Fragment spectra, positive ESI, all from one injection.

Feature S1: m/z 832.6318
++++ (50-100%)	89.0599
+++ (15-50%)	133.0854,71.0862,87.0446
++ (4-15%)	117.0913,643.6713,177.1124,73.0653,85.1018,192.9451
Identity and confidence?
[M+NH4]+ of C42H86O14; a weak lead is CCCCCCCCCCCCCCCCOCCOCCOCCOCCOCCOCCOCCOCCOCCOCCOCCOCCOCCO or something close to it. Class: Organooxygen compounds. Confidence 0.55. RT = 698 s.
Structure candidates for C42H86O14 [M+NH4]+, most likely first: CCCCCCCCCCCCCCCCOCCOCCOCCOCCOCCOCCOCCOCCOCCOCCOCCOCCOCCO (0.55); none of these (0.45)
Fragment ions: m/z 71.0862 C5H11+; m/z 73.0653 C4H9O+; m/z 85.1018 C6H13+; m/z 87.0446 C4H7O2+; m/z 89.0599 C4H9O2+; m/z 117.0913 C6H13O2+; m/z 133.0854 C6H13O3+; m/z 177.1124 C8H17O4+

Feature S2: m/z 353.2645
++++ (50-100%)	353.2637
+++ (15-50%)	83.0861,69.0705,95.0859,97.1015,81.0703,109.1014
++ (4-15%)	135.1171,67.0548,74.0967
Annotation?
Ion formula probably C19H38NaO4+. Confidence 0.59. RT = 699 s.
Fragment ions: m/z 67.0548 C5H7+; m/z 69.0705 C5H9+; m/z 81.0703 C6H9+; m/z 83.0861 C6H11+; m/z 95.0859 C7H11+; m/z 97.1015 C7H13+; m/z 109.1014 C8H13+; m/z 135.1171 C10H15+; m/z 353.2637 precursor

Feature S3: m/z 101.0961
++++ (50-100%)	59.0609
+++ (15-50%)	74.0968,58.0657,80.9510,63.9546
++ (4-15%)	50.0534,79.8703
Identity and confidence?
Small ions: 59.0609 C2H7N2+, 58.0657 C3H8N+. RT = 699 s

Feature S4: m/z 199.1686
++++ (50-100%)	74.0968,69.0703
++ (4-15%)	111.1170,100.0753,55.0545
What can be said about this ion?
Ion formula C12H23O2+; adduct and structure open. This scan alone may not settle the call. Some main peaks are unassigned, so the spectrum may be mixed. RT = 700 s

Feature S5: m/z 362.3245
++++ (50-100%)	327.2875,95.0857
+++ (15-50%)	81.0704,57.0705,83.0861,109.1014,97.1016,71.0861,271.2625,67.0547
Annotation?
C20H44NO4+; most likely C20H40O4 as [M+NH4]+. No structure assigned. Class: Glycerolipids. Confidence 0.99. RT = 705 s.
Fragment ions: m/z 57.0705 C4H9+; m/z 67.0547 C5H7+; m/z 71.0861 C5H11+; m/z 81.0704 C6H9+; m/z 83.0861 C6H11+; m/z 95.0857 C7H11+; m/z 97.1016 C7H13+; m/z 109.1014 C8H13+; m/z 271.2625 C17H35O2+ loss of C3H9NO2; m/z 327.2875 C20H39O3+ loss of H2O + NH3

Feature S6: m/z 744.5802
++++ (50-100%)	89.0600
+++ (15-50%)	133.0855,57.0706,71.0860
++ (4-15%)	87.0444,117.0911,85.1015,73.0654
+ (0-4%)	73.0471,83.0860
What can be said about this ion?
[M+NH4]+ of C38H78O12; a weak lead is CCCCCCCCCCCCCCCCOCCOCCOCCOCCOCCOCCOCCOCCOCCOCCOCCO or something close to it. Class: Organooxygen compounds. Confidence 0.64. RT = 705 s.
Structure candidates for C38H78O12 [M+NH4]+, most likely first: CCCCCCCCCCCCCCCCOCCOCCOCCOCCOCCOCCOCCOCCOCCOCCOCCO (0.64); none of these (0.36)
Fragment ions: m/z 57.0706 C4H9+; m/z 71.0860 C5H11+; m/z 73.0654 C4H9O+; m/z 85.1015 C6H13+; m/z 87.0444 C4H7O2+; m/z 89.0600 C4H9O2+; m/z 117.0911 C6H13O2+; m/z 133.0855 C6H13O3+

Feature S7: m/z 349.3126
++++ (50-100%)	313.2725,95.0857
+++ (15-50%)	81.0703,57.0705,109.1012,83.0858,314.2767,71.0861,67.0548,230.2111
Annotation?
Small ions: 109.1012 C8H13+, 95.0857 C7H11+, 83.0858 C6H11+, 81.0703 C6H9+, 71.0861 C5H11+, 67.0548 C5H7+, 57.0705 C4H9+. RT = 707 s

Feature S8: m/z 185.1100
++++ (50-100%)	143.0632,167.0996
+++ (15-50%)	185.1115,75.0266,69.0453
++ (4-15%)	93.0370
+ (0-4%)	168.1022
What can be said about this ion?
Precursor loses H2O to 167.0996, C3H6 to 143.0632. Small ions: 69.0453 C3H5N2+. RT = 708 s

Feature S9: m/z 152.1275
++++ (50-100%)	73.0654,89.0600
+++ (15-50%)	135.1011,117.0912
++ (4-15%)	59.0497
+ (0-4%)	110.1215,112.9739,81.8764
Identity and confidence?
Likely 2-(2-Ethoxyethoxy)ethanol, CCOCCOCCO (C6H14O3, [M+NH4]+). Class: Organooxygen compounds. Confidence 0.81. RT = 712 s.
Structure candidates for C6H14O3 [M+NH4]+, most likely first: 2-(2-Ethoxyethoxy)ethanol, CCOCCOCCO (0.81); none of these (0.19)
Fragment ions: m/z 59.0497 C3H7O+ loss of C3H11NO2; m/z 73.0654 C4H9O+ from *CCOCC; m/z 89.0600 C4H9O2+ loss of C2H9NO; m/z 117.0912 C6H13O2+ loss of H2O + NH3; m/z 135.1011 C6H15O3+ loss of NH3

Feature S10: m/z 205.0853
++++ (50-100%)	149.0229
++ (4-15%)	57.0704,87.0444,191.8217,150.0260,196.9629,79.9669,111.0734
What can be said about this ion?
Tentatively Monobutyl phthalate, CCCCOC(=O)c1ccccc1C(=O)O (C12H14O4, [M+H-H2O]+). Confidence 0.65. RT = 712 s.
Structure candidates for C12H14O4 [M+H-H2O]+, most likely first: Monobutyl phthalate, CCCCOC(=O)c1ccccc1C(=O)O (0.65); none of these (0.35)
Fragment ions: m/z 57.0704 C4H9+ loss of C8H4O3; m/z 87.0444 C4H7O2+ loss of C8H6O; m/z 149.0229 C8H5O3+ loss of C4H8

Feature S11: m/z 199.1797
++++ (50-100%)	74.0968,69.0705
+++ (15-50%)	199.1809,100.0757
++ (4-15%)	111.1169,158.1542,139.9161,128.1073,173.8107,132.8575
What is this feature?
C11H23N2O+; most likely C11H22N2O as [M+H]+. No structure assigned. Class: Organic carbonic acids and derivatives. Confidence 0.88. RT = 713 s.
Structure candidates for C11H22N2O [M+H]+, most likely first: 3-cyclohexyl-1,1-diethylurea, CCN(CC)C(=O)NC1CCCCC1 (0.21); none of these (0.79)
Fragment ions: m/z 69.0705 C5H9+ loss of C6H14N2O; m/z 74.0968 C4H12N+ loss of C7H11NO; m/z 100.0757 C5H10NO+ loss of C6H13N; m/z 111.1169 C8H15+ loss of C3H8N2O; m/z 128.1073 C7H14NO+ loss of C4H9N; m/z 158.1542 C9H20NO+ loss of C2H3N; m/z 199.1809 precursor

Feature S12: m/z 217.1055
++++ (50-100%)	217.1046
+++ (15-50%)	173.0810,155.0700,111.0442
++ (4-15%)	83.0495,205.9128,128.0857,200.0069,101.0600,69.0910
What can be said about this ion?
Ranked ion formulas (unconfirmed): C10H17O5+, score 0.59. Top candidate: [M+H]+ of C10H16O5. Assuming C10H17O5+: fragments: 173.0810 C8H13O4+, 155.0700 C8H11O3+, 111.0442 C6H7O2+, 101.0600 C5H9O2+, 83.0495 C5H7O+. RT = 713 s

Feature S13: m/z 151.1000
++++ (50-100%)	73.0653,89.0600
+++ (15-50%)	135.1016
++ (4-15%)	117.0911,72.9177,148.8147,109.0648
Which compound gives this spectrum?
No annotation. RT = 716 s

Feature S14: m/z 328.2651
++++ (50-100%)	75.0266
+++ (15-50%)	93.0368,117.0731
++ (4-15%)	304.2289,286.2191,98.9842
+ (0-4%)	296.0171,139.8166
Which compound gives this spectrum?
Precursor loses C3H6 to 286.2191. Ranked ion formulas (unconfirmed): C19H38NOS+, score 0.18. RT = 717 s

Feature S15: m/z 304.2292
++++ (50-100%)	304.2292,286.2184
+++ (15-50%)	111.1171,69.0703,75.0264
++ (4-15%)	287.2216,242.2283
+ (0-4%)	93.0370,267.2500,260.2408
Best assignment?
Precursor loses H2O to 286.2184. Ranked ion formulas (unconfirmed): C16H34NO2S+, score 0.54. Top candidate: [M+H]+ of C16H33NO2S. Assuming C16H34NO2S+: fragment formulas: 286.2184 C16H32NOS+, 260.2408 C15H34NS+, 111.1171 C8H15+, 93.0370 C3H9OS+, 75.0264 C3H7S+, 69.0703 C5H9+. RT = 717 s

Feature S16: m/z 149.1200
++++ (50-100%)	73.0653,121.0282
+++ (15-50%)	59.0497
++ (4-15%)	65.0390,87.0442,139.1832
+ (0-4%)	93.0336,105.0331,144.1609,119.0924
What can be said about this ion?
Unassigned. RT = 721 s

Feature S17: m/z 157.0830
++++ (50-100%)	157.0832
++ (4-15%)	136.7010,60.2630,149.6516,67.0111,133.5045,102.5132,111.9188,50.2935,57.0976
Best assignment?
Ion formula C6H14NaO3+; adduct and structure open. Another ion of the same compound would help confirm this. RT = 721 s

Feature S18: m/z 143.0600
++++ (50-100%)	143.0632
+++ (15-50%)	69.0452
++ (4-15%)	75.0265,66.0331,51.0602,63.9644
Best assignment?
Small ions: 69.0452 C3H5N2+. Ranked ion formulas (unconfirmed): C9H7N2+, score 0.58. Top candidate: [M+H]+ of C9H6N2. RT = 722 s

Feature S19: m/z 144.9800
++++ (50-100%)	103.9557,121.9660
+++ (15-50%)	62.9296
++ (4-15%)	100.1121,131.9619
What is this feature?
Likely inorganic or metal-containing ion. Confidence 0.80. RT = 729 s

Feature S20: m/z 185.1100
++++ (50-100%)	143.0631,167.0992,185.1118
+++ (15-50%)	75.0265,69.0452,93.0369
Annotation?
Precursor loses H2O to 167.0992, C3H6 to 143.0631. Small ions: 69.0452 C3H5N2+. RT = 730 s

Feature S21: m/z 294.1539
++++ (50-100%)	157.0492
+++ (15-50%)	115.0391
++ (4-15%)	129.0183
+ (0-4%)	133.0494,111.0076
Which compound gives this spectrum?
Likely Triethyl citrate, CCOC(=O)CC(O)(CC(=O)OCC)C(=O)OCC (C12H20O7, [M+NH4]+). Class: Carboxylic acids and derivatives. Confidence 0.88. RT = 733 s.
Structure candidates for C12H20O7 [M+NH4]+, most likely first: Triethyl citrate, CCOC(=O)CC(O)(CC(=O)OCC)C(=O)OCC (0.88); none of these (0.12)
Fragment ions: m/z 115.0391 C5H7O3+ loss of C7H17NO4; m/z 129.0183 C5H5O4+ loss of C7H19NO3; m/z 157.0492 C7H9O4+ loss of C5H15NO3

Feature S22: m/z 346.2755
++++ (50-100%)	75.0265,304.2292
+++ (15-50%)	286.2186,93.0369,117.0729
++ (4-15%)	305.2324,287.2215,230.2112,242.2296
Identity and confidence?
Precursor loses C3H6 to 304.2292. Ranked ion formulas (unconfirmed): C19H40NO2S+, score 0.18. RT = 734 s

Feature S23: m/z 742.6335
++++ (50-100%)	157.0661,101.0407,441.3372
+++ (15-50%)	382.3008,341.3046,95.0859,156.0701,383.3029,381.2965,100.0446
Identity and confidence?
Small ions: 95.0859 C7H11+. RT = 734 s

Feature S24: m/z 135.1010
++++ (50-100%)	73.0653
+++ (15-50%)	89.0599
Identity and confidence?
Likely 2-(2-Ethoxyethoxy)ethanol, CCOCCOCCO (C6H14O3, [M+H]+). Class: Organooxygen compounds. Confidence 0.80. RT = 734 s.
Structure candidates for C6H14O3 [M+H]+, most likely first: 2-(2-Ethoxyethoxy)ethanol, CCOCCOCCO (0.80); none of these (0.20)
Fragment ions: m/z 73.0653 C4H9O+ from *CCOCC; m/z 89.0599 C4H9O2+ loss of C2H6O

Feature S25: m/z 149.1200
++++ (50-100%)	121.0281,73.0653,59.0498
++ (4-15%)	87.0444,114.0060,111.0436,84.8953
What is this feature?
Not annotated. RT = 741 s

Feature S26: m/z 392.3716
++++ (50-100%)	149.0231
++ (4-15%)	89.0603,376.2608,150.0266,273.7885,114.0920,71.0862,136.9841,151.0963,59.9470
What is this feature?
Ion formula probably C22H50NO4+. The call may need more than this one scan. RT = 743 s

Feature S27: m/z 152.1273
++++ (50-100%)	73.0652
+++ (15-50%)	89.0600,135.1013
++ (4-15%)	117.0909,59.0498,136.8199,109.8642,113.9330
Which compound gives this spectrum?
Likely 2-(2-Ethoxyethoxy)ethanol, CCOCCOCCO (C6H14O3, [M+NH4]+). Class: Organooxygen compounds. Confidence 0.81. RT = 744 s.
Structure candidates for C6H14O3 [M+NH4]+, most likely first: 2-(2-Ethoxyethoxy)ethanol, CCOCCOCCO (0.81); none of these (0.19)
Fragment ions: m/z 59.0498 C3H7O+ loss of C3H11NO2; m/z 73.0652 C4H9O+ from *CCOCC; m/z 89.0600 C4H9O2+ loss of C2H9NO; m/z 117.0909 C6H13O2+ loss of H2O + NH3; m/z 135.1013 C6H15O3+ loss of NH3

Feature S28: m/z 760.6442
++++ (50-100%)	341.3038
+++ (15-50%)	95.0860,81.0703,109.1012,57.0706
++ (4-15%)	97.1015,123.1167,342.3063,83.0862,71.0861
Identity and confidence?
Small ions: 123.1167 C9H15+, 109.1012 C8H13+, 97.1015 C7H13+, 95.0860 C7H11+, 83.0862 C6H11+, 81.0703 C6H9+, 71.0861 C5H11+, 57.0706 C4H9+. RT = 745 s

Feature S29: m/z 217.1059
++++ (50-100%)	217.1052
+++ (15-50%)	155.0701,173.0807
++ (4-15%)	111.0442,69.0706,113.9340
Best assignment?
Tentatively Lactone G (AA-DEG), O=C1CCCCC(=O)OCCOCCO1 (C10H16O5, [M+H]+). Confidence 0.66. RT = 746 s.
Structure candidates, most likely first: Lactone G (AA-DEG), O=C1CCCCC(=O)OCCOCCO1 as [M+H]+ (0.66); bis(2-hydroxyethyl) hexanedioate, O=C(CCCCC(=O)OCCO)OCCO as [M+H-H2O]+ (0.07); 6-[2-(2-hydroxyethoxy)ethoxy]-6-oxohexanoic acid, O=C(O)CCCCC(=O)OCCOCCO as [M+H-H2O]+ (0.06); none of these (0.21)
Fragment ions: m/z 69.0706 C5H9+ loss of C5H8O5; m/z 111.0442 C6H7O2+ loss of C4H10O3; m/z 155.0701 C8H11O3+ loss of C2H6O2; m/z 173.0807 C8H13O4+ loss of C2H4O; m/z 217.1052 precursor

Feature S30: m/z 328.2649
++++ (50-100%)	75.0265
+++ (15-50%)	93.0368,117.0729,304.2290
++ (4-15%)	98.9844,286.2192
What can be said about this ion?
Ranked ion formulas (unconfirmed): C19H38NOS+, score 0.22. RT = 748 s

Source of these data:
Organisms in the study include: Bacteria, Fungi
MS platform: Q Exactive Plus
Setting: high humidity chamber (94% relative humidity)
Material: building material coupon swab
Title: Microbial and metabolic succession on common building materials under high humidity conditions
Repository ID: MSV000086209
